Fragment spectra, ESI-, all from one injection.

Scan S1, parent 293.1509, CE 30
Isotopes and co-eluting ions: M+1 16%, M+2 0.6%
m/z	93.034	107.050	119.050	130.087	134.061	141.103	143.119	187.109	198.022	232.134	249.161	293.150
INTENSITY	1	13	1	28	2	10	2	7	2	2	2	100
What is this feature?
Tentatively H-Tyr-Leu-OH, CC(C)CC(NC(=O)C(N)Cc1ccc(O)cc1)C(=O)O or a related isomer (C15H22N2O4, [M-H]-). Class: Carboxylic acids and derivatives. tR 325 s.
Candidates for C15H22N2O4 [M-H]-, with the chance of each: H-Tyr-Leu-OH, CC(C)CC(NC(=O)C(N)Cc1ccc(O)cc1)C(=O)O, p=54%; H-Tyr-Ile-OH, CCC(C)C(NC(=O)C(N)Cc1ccc(O)cc1)C(=O)O, p=34%; other, p=12%

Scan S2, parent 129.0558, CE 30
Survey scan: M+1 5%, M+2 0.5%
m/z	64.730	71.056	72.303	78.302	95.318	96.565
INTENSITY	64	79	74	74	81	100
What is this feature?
The ion is C6H9O3-. A better scan would help confirm this. Much of the strong signal is not assigned to this ion. tR 318 s.

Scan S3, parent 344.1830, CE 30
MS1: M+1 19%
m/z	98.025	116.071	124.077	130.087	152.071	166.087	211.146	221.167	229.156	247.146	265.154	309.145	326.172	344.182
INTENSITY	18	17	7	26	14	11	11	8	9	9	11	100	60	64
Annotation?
Tentatively Asp-Leu-Val, CC(C)CC(NC(=O)C(N)CC(=O)O)C(=O)NC(C(=O)O)C(C)C or a related isomer (C15H27N3O6, [M-H]-). Class: Polypeptides. tR 347 s.
Candidates for C15H27N3O6 [M-H]-, with the chance of each: Asp-Leu-Val, CC(C)CC(NC(=O)C(N)CC(=O)O)C(=O)NC(C(=O)O)C(C)C, p=8%; Asp-Val-Ile, CCC(C)C(NC(=O)C(NC(=O)C(N)CC(=O)O)C(C)C)C(=O)O, p=7%; Asp-Val-Leu, CC(C)CC(NC(=O)C(NC(=O)C(N)CC(=O)O)C(C)C)C(=O)O, p=6%; Asp-Ile-Val, CCC(C)C(NC(=O)C(N)CC(=O)O)C(=O)NC(C(=O)O)C(C)C, p=4%; other, p=75%

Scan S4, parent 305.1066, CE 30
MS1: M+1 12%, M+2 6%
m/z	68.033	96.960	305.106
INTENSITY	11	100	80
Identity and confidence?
C13H21O6S-; most likely C13H22O6S as [M-H]-. No structure assigned. tR 373 s.

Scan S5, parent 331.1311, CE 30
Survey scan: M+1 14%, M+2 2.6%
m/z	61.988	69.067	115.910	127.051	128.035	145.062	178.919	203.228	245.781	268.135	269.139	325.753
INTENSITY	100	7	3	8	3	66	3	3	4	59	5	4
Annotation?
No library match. Candidate ion formulas, none certain: C17H19N2O5- (68% of fragment height). tR 336 s.

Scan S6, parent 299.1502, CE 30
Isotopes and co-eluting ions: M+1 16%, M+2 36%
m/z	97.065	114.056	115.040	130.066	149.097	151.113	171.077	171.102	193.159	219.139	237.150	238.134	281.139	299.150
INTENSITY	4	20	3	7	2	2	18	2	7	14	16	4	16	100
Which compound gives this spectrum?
C15H23O6-; most likely C15H24O6 as [M-H]-. No structure assigned. tR 372 s.

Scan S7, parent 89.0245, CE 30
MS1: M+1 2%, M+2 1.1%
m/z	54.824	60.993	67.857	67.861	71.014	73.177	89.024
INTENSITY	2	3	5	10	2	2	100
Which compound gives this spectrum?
The ion is C3H5O3-. A better scan would help confirm this. tR 336 s.

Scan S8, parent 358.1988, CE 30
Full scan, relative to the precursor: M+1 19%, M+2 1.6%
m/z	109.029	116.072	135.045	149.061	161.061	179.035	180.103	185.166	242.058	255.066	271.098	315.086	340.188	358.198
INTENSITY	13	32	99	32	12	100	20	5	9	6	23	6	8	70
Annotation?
C16H28N3O6-; most likely C16H29N3O6 as [M-H]-. No structure assigned. A better scan would help confirm this. tR 320 s.
Candidates for C16H29N3O6 [M-H]-, with the chance of each: Glu-Leu-Val, CC(C)CC(NC(=O)C(N)CCC(=O)O)C(=O)NC(C(=O)O)C(C)C, p=17%; Glu-Ile-Val, CCC(C)C(NC(=O)C(N)CCC(=O)O)C(=O)NC(C(=O)O)C(C)C, p=9%; other, p=74%

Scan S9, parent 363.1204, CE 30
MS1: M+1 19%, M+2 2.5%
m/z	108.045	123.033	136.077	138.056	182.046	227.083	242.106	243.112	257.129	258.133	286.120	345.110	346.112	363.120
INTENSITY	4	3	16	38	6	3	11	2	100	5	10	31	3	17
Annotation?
Best ion formula, uncertain: C17H19N2O7-. tR 350 s.

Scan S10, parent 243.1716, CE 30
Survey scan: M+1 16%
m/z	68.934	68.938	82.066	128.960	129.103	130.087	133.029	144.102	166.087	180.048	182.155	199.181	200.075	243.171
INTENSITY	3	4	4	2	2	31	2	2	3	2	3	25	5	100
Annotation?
Tentatively Leucylleucine, CC(C)CC(N)C(=O)NC(CC(C)C)C(=O)O or a related isomer (C12H24N2O3, [M-H]-). Class: Carboxylic acids and derivatives. tR 359 s.
Candidates for C12H24N2O3 [M-H]-, with the chance of each: H-Leu-Ile-OH, CCC(C)C(NC(=O)C(N)CC(C)C)C(=O)O, p=7%; Leucylleucine, CC(C)CC(N)C(=O)NC(CC(C)C)C(=O)O, p=4%; other, p=89%

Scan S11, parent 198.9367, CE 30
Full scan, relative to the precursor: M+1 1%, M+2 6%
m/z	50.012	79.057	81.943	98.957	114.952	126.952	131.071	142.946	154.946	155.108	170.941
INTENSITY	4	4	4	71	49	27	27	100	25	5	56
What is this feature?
Likely inorganic or metal-containing ion. tR 363 s.

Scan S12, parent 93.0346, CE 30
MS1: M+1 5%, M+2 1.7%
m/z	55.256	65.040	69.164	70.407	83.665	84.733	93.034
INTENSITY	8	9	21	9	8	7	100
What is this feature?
Best ion formula, uncertain: C6H5O-. Possibly formed in the source. tR 358 s.

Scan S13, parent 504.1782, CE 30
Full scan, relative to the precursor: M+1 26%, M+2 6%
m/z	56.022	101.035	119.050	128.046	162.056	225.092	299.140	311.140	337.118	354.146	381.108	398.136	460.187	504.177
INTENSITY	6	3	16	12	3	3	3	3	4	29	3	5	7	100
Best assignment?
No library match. Candidate ion formulas, none certain: C27H26N3O7- (87% of fragment height). Top candidate: [M-H]- of C27H27N3O7. Neutral losses: CO2 to 460.187. tR 354 s.

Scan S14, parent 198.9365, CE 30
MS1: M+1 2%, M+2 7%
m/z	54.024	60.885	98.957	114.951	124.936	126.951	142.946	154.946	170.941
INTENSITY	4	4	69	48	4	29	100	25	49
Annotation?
Likely inorganic or metal-containing ion. tR 316 s.

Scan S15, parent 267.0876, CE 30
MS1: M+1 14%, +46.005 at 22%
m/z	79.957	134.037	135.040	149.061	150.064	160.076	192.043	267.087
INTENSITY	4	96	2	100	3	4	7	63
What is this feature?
[M-H]- of C13H16O6; best candidate, uncertain: COc1cc(C=CC(=O)O)ccc1OCC(O)CO. Class: Cinnamic acids and derivatives. tR 361 s.
Candidates for C13H16O6 [M-H]-, with the chance of each: COc1cc(C=CC(=O)O)ccc1OCC(O)CO, p=68%; 1-feruloyl-glycerol, COc1cc(C=CC(=O)OCC(O)CO)ccc1O, p=3%; other, p=29%

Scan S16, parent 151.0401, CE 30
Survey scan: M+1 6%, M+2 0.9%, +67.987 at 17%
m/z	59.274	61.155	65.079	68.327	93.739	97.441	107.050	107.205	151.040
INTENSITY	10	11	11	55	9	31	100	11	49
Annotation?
The ion is C8H7O3-. A better scan would help confirm this. tR 320 s.

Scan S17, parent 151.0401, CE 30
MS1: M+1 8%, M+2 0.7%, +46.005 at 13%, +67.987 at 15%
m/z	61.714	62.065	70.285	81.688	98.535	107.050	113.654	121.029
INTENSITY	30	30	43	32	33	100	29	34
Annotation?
C8H7O3-; most likely C8H8O3 as [M-H]-. No structure assigned. Much of the strong signal is not assigned to this ion. tR 346 s.

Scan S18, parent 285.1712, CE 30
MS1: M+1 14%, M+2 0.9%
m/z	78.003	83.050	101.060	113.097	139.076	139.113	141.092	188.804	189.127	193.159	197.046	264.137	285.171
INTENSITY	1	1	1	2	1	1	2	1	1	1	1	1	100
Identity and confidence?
Best ion formula, uncertain: C15H25O5-. tR 351 s.
Candidates for C15H26O5 [M-H]-, with the chance of each: CC(C)CC(=O)C1(O)OC2C(CCC(C)(O)C2O)C1C, p=13%; other, p=87%

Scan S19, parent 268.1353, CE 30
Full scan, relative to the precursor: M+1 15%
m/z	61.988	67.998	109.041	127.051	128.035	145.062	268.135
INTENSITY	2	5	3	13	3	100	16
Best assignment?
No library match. No confident formula. tR 324 s.

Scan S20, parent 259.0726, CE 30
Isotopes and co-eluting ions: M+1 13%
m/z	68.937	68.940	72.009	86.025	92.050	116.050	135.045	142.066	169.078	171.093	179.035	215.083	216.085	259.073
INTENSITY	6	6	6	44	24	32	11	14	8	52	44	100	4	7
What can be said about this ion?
[M-H]- of C13H12N2O4; best candidate, uncertain: O=C(O)C1Cc2c([nH]c3ccccc23)C(C(=O)O)N1. tR 317 s.
Candidates for C13H12N2O4 [M-H]-, with the chance of each: O=C(O)C1Cc2c([nH]c3ccccc23)C(C(=O)O)N1, p=62%; other, p=38%

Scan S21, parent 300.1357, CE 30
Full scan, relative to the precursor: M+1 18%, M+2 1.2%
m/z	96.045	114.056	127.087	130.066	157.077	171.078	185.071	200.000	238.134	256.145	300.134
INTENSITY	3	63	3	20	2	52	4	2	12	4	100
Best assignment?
Likely trp-pro, NC(Cc1c[nH]c2ccccc12)C(=O)N1CCCC1C(=O)O or a close isomer (C16H19N3O3, [M-H]-). Class: Carboxylic acids and derivatives. tR 368 s.
Candidates for C16H19N3O3 [M-H]-, with the chance of each: trp-pro, NC(Cc1c[nH]c2ccccc12)C(=O)N1CCCC1C(=O)O, p=87%; other, p=13%

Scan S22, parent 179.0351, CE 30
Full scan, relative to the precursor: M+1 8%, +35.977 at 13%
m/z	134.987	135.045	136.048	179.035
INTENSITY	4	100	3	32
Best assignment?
Likely Caffeic acid, O=C(O)C=Cc1ccc(O)c(O)c1 (C9H8O4, [M-H]-). tR 346 s.
Candidates for C9H8O4 [M-H]-, with the chance of each: Caffeic acid, O=C(O)C=Cc1ccc(O)c(O)c1, p=86%; other, p=14%

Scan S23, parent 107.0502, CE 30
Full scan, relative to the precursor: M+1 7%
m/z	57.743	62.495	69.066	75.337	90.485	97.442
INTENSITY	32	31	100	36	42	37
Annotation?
The ion is C7H7O-. Possibly formed in the source. Much of the strong signal is not assigned to this ion. tR 360 s.

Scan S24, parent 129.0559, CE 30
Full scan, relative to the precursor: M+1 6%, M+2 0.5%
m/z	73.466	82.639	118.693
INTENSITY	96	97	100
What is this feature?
The ion is C6H9O3-. A better scan would help confirm this. Much of the strong signal is not assigned to this ion. tR 333 s.

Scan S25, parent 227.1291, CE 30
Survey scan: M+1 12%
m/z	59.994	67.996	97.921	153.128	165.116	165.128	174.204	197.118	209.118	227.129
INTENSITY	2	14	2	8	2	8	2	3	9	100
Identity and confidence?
Best ion formula, uncertain: C12H19O4-. tR 363 s.
Candidates for C12H20O4 [M-H]-, with the chance of each: 11,12-dioxododecanoic acid, O=CC(=O)CCCCCCCCCC(=O)O, p=11%; other, p=89%

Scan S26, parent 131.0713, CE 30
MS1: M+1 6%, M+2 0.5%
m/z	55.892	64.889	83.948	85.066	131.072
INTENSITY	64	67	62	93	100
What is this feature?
The ion is C6H11O3-. Much of the strong signal is not assigned to this ion. tR 371 s.

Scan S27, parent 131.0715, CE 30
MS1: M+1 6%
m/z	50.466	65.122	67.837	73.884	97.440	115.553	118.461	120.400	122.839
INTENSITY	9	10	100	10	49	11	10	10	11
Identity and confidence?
The ion is C6H11O3-. A better scan would help confirm this. Much of the strong signal is not assigned to this ion. tR 355 s.

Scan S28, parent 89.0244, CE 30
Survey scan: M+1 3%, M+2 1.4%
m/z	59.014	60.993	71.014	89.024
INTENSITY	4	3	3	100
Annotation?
C3H5O3-; most likely C3H6O3 as [M-H]-. No structure assigned. tR 320 s.
Candidates for C3H6O3 [M-H]-, with the chance of each: 3-hydroxypropionic acid, O=C(O)CCO, p=12%; Dihydroxyacetone, O=C(CO)CO, p=12%; oxetane-2,2-diol, OC1(O)CCO1, p=3%; other, p=73%

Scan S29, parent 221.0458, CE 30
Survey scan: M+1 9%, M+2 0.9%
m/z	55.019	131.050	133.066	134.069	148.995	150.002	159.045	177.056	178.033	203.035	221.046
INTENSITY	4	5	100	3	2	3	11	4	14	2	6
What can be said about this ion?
Likely 2-Succinylbenzoate, O=C(O)CCC(=O)c1ccccc1C(=O)O (C11H10O5, [M-H]-). Class: Organooxygen compounds. tR 373 s.
Candidates for C11H10O5 [M-H]-, with the chance of each: 2-Succinylbenzoate, O=C(O)CCC(=O)c1ccccc1C(=O)O, p=73%; other, p=27%

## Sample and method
Mass spectrometer: Thermo Scientific Q Exactive Plus
